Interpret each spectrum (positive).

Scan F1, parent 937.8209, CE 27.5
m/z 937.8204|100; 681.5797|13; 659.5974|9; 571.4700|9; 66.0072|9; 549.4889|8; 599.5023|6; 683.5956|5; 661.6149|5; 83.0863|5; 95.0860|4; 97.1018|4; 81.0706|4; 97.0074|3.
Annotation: Composition C59H110NaO6+; not identified further. Likely class: Glycerolipids. Confidence 0.95. Elutes at 23.1 min.
Peaks: 81.0706 = C6H9+; 83.0863 = C6H11+; 95.0860 = C7H11+; 97.1018 = C7H13+; 599.5023 = C37H68NaO4+; 659.5974 = C41H80NaO4+; 683.5956 = C43H80NaO4+; 937.8204 = C59H110NaO6+ precursor

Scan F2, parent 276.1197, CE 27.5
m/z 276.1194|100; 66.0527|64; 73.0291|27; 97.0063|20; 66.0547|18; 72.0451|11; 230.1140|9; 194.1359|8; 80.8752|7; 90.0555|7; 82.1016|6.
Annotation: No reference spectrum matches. No formula scored well. Fragments with one fitting formula: 90.0555 C3H8NO2+, 73.0291 C3H5O2+, 72.0451 C3H6NO+. The spectrum may be mixed. Elutes at 34.4 min.

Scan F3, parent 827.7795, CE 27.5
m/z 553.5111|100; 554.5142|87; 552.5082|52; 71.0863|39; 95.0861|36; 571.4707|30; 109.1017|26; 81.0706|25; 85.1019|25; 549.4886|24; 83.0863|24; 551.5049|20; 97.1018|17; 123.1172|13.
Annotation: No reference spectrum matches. No formula scored well. Fragments with one fitting formula: 123.1172 C9H15+, 109.1017 C8H13+, 97.1018 C7H13+, 95.0861 C7H11+, 85.1019 C6H13+, 83.0863 C6H11+, 81.0706 C6H9+, 71.0863 C5H11+. Elutes at 21.7 min.

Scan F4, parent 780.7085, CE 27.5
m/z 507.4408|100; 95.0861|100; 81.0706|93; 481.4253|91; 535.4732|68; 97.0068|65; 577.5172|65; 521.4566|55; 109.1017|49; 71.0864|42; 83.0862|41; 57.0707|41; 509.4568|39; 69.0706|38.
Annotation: Composition C48H94NO6+; not identified further. Likely class: Glycerolipids. Confidence 1.00. Elutes at 18.4 min.
Peaks: 57.0707 = C4H9+; 69.0706 = C5H9+; 71.0864 = C5H11+; 81.0706 = C6H9+; 83.0862 = C6H11+; 95.0861 = C7H11+; 109.1017 = C8H13+; 509.4568 = C32H61O4+; 535.4732 = C34H63O4+

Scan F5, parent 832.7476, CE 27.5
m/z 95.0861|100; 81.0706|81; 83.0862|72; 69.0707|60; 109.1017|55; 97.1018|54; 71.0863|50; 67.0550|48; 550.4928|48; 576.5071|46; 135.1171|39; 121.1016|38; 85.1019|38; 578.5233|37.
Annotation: Ion formula probably C53H99O6+. Elutes at 20.3 min.

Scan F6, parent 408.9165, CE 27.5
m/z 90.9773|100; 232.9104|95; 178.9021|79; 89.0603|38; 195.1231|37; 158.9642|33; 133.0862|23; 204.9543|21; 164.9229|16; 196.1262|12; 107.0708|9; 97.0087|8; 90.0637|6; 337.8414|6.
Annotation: Likely inorganic or metal-containing ion. Confidence 0.80. Elutes at 31.8 min.

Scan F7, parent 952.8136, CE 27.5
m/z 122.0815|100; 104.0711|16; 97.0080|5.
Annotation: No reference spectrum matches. No formula scored well. Fragments with one fitting formula: 122.0815 C4H12NO3+, 104.0711 C4H10NO2+. Elutes at 20.4 min.

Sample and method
Organism: Homo sapiens
Acquired on: Thermo Q Exactive Orbitrap
Treatment: adipogenic differentiation cocktail
Method: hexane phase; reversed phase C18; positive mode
Time: day 19
Extract: hexane phase
Strain: TERT-hWA
Material: Adipocyte spheroids
Title: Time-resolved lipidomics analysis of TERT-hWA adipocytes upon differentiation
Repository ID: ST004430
